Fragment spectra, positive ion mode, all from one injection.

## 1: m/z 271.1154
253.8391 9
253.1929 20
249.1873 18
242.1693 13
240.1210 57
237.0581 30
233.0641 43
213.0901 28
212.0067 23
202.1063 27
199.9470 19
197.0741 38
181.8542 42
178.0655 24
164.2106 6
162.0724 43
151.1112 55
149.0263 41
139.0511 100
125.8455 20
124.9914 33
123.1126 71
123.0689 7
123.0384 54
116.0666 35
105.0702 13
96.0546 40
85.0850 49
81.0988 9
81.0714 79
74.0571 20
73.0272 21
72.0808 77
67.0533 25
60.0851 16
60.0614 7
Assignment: Low-mass fragments fit 105.0702 C8H9+, 72.0808 C4H10N+, 67.0533 C5H7+. tR 11.3 min.

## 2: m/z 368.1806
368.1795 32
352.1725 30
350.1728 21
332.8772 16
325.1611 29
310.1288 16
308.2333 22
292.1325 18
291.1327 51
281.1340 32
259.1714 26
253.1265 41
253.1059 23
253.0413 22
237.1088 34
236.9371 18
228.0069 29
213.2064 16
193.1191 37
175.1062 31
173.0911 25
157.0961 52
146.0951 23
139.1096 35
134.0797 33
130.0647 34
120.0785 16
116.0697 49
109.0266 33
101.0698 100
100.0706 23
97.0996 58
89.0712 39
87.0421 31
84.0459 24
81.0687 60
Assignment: Low-mass fragments fit 130.0647 C9H8N+, 116.0697 C5H10NO2+, 89.0712 C3H9N2O+. tR 11.4 min.

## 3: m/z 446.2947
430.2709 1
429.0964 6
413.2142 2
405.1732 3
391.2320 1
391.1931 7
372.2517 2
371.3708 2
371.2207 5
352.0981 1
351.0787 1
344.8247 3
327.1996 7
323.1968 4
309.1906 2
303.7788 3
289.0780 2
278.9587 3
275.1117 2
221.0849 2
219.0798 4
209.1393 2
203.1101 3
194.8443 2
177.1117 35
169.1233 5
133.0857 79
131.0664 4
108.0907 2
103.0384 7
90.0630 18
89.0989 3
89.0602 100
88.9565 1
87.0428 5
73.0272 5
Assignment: Likely formula C19H40O10 ([M+NH4]+, ion C19H44NO10+). Class: Organooxygen compounds. tR 11.4 min.
Annotated peaks: 327.1996 C14H31O8+; 177.1117 C8H17O4+; 133.0857 C6H13O3+; 103.0384 C4H7O3+; 89.0602 C4H9O2+
Ranked candidates for C19H40O10 [M+NH4]+: 0.46 nonaethylene glycol monomethyl ether, COCCOCCOCCOCCOCCOCCOCCOCCOCCO; 0.54 other

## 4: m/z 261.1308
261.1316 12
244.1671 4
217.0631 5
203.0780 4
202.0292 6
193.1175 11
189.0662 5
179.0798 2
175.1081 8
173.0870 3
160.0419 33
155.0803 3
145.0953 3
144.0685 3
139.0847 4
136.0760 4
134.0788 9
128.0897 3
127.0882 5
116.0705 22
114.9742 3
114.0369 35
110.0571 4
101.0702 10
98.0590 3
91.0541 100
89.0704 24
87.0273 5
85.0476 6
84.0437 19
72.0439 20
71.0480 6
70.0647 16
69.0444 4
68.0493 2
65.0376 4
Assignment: Low-mass fragments fit 116.0705 C5H10NO2+, 101.0702 C4H9N2O+, 91.0541 C7H7+, 89.0704 C3H9N2O+, 84.0437 C4H6NO+, 72.0439 C3H6NO+, 70.0647 C4H8N+. tR 11.4 min.

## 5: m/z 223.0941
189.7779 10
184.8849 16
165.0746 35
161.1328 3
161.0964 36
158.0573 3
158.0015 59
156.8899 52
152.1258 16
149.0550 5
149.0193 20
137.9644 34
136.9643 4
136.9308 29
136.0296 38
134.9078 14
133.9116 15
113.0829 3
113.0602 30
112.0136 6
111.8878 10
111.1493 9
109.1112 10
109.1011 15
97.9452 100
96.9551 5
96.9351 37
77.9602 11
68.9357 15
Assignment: Low-mass fragments fit 113.0602 C6H9O2+, 109.1011 C8H13+. tR 11.5 min.

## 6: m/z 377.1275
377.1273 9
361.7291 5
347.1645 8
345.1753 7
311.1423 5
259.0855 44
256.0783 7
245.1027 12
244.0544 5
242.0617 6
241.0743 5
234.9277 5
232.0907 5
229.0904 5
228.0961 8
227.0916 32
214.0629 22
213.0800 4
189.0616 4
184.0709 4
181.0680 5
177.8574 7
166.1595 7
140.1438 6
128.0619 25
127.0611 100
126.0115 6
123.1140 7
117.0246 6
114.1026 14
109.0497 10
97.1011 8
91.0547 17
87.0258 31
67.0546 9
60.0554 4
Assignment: Candidate ion formulas, none certain: C17H21N4O4S+ 0.70. If right, neutral C17H20N4O4S, [M+H]+. Assuming C17H21N4O4S+: fragment formulas: 259.0855 C9H15N4O3S+, 256.0783 C15H14NOS+, 245.1027 C12H13N4O2+, 244.0544 C12H10N3OS+, 241.0743 C9H13N4O2S+, 232.0907 C12H14N3S+, 229.0904 C11H17O3S+, 227.0916 C12H11N4O+, 213.0800 C8H13N4OS+, 189.0616 C5H9N4O4+, 184.0709 C7H10N3O3+, 181.0680 C10H13OS+, 127.0611 C4H7N4O+, 126.0115 C4H4N3S+, 114.1026 C5H12N3+, 109.0497 C3H9O4+, 97.1011 C7H13+, 91.0547 C7H7+, 87.0258 C4H7S+, 67.0546 C5H7+. tR 11.5 min.

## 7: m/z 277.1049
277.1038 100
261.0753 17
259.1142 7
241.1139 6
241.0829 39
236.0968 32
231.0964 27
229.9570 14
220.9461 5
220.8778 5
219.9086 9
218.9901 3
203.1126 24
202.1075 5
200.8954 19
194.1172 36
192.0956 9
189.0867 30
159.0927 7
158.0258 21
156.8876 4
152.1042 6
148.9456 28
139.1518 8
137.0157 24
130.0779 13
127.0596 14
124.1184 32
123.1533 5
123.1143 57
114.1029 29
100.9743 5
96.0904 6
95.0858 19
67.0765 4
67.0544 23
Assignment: Ion formula probably C13H18NaO5+. A better scan would help confirm this. tR 11.5 min.

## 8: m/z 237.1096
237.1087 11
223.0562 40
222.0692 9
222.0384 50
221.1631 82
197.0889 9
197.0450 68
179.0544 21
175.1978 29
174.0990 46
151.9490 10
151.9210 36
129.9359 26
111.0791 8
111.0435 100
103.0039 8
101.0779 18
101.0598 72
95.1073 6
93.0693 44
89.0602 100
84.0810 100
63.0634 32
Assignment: Low-mass fragments fit 101.0598 C5H9O2+, 93.0693 C7H9+, 89.0602 C4H9O2+, 84.0810 C5H10N+. tR 11.5 min.

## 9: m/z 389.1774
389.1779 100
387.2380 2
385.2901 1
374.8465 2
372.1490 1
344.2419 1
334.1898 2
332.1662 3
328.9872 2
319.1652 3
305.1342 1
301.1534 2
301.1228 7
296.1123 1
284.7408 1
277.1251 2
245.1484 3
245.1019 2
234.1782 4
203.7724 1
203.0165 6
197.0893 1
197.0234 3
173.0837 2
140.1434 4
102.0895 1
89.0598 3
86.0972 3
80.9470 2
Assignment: Low-mass fragments fit 140.1434 C9H18N+, 89.0598 C4H9O2+, 86.0972 C5H12N+. tR 11.5 min.

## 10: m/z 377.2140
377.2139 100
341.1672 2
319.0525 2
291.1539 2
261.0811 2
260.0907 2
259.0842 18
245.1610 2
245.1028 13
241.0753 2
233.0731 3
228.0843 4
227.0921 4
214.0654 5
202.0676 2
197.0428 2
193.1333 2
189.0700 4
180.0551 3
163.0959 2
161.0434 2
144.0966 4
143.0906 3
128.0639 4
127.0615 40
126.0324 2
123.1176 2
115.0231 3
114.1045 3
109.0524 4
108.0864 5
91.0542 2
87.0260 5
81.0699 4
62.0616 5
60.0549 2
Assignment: Low-mass fragments fit 123.1176 C9H15+, 91.0542 C7H7+, 81.0699 C6H9+. tR 11.5 min.

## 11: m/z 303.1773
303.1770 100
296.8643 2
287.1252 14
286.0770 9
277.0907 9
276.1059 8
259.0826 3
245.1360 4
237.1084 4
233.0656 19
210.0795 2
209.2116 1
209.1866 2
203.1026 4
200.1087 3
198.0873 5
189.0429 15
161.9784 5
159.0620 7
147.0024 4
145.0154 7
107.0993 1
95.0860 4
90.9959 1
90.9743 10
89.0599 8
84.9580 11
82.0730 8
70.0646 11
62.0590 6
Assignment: Low-mass fragments fit 95.0860 C7H11+, 89.0599 C4H9O2+, 70.0646 C4H8N+. tR 11.5 min.

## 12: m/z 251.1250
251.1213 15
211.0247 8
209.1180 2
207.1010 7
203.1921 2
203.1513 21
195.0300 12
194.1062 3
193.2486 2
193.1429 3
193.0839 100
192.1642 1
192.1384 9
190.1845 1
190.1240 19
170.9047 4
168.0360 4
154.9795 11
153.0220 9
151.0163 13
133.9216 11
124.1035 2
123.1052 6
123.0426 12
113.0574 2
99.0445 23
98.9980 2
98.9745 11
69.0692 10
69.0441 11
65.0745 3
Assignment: Ion formula probably C12H20NaO4+. tR 11.6 min.
Annotated peaks: 193.0839 C9H14NaO3+; 123.0426 C5H8NaO2+; 99.0445 C5H7O2+; 69.0692 C5H9+

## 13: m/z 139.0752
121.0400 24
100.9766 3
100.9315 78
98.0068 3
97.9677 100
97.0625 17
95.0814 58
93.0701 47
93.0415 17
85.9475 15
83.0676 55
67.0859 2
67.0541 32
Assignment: Likely formula C8H10O2 ([M+H]+, ion C8H11O2+). Some main peaks are unassigned, so the spectrum may be mixed. tR 11.6 min.

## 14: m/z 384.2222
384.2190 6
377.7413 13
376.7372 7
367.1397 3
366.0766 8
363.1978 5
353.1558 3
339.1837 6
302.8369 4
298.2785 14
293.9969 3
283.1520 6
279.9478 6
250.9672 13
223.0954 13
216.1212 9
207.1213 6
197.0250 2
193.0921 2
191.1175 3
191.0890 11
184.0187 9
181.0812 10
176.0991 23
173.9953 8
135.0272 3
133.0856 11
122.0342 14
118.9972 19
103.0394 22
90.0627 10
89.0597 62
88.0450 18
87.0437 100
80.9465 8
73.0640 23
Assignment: Ion formula probably C16H34NO9+. tR 11.6 min.
Annotated peaks: 384.2190 C16H34NO9+ precursor; 133.0856 C6H13O3+; 118.9972 C3H3O5+; 103.0394 C4H7O3+; 89.0597 C4H9O2+; 87.0437 C4H7O2+; 73.0640 C4H9O+

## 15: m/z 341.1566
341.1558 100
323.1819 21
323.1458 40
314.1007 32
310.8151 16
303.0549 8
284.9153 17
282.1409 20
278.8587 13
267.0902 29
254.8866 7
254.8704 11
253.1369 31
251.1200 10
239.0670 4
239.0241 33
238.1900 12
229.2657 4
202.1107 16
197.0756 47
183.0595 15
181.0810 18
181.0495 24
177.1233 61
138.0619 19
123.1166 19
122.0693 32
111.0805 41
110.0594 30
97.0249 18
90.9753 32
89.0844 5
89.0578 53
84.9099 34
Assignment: Mass differences fit H2O to 323.1458. Low-mass fragments fit 123.1166 C9H15+. tR 11.6 min.

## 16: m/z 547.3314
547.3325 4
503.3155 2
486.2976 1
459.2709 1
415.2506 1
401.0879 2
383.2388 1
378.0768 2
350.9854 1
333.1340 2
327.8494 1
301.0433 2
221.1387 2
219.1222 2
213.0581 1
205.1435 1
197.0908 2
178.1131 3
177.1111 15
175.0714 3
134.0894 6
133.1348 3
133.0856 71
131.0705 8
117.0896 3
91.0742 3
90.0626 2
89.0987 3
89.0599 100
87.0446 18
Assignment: Likely dodecaethylene glycol, OCCOCCOCCOCCOCCOCCOCCOCCOCCOCCOCCOCCO (C24H50O13, [M+H]+). Class: Organooxygen compounds. tR 11.7 min.
Annotated peaks: 547.3325 C24H51O13+ precursor; 177.1111 C8H17O4+; 133.0856 C6H13O3+; 131.0705 C6H11O3+; 89.0599 C4H9O2+; 87.0446 C4H7O2+
Ranked candidates for C24H50O13 [M+H]+: 0.82 dodecaethylene glycol, OCCOCCOCCOCCOCCOCCOCCOCCOCCOCCOCCOCCO; 0.18 other

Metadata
Sample origin: Homo sapiens
Instrument: 6540 Q-TOF LC/MS
Preparation in this study: Intracellular metabolites extracted with cold acetonitrile/water and methanol:ACN:water; HSS T3 C18 reversed-phase UPLC, Agilent 6540 Q-TOF, positive mode, data-dependent MS/MS.
This injection: treatment: IL-12/IL-18 plus anti-CD3/CD28; time: 16 h; material: MAIT cells (CD161+ TCR Va7.2+), intracellular extract
Dataset: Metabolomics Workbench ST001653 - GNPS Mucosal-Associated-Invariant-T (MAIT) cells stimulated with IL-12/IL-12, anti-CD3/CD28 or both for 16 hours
